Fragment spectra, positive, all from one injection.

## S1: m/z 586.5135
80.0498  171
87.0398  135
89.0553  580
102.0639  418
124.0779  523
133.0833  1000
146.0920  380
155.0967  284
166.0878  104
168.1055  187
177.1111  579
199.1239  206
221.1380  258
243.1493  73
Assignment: By mass alone: 80.0498 C5H6N+. Retention time: 205 s.

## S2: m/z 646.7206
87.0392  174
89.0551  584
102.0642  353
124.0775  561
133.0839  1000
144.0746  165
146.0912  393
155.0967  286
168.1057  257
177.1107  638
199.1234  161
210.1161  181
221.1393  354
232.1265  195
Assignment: By mass alone: 144.0746 C5H10N3O2+, 102.0642 C3H8N3O+. Retention time: 207 s.

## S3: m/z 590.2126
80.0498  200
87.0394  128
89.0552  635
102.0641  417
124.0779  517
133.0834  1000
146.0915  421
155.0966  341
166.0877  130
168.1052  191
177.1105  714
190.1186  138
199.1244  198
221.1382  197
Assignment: By mass alone: 102.0641 C3H8N3O+, 80.0498 C5H6N+. Retention time: 207 s.

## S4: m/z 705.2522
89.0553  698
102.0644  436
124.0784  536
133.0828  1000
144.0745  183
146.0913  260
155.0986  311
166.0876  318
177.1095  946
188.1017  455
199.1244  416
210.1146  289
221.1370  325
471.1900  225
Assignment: By mass alone: 144.0745 C5H10N3O2+, 102.0644 C3H8N3O+. Retention time: 208 s.

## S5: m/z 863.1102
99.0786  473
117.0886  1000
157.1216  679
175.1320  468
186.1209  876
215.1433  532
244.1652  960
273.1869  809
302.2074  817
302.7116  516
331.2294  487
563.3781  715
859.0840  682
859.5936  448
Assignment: Unknown. Retention time: 402 s.

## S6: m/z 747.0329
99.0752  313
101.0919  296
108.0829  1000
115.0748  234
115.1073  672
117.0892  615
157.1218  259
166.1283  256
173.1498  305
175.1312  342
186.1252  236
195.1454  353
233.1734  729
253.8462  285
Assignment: Unknown. Retention time: 420 s.

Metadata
Sample origin: Homo sapiens
Mass spectrometer: maXis
Clinical group: healthy
Material: skin
Title: DrugMetabolism
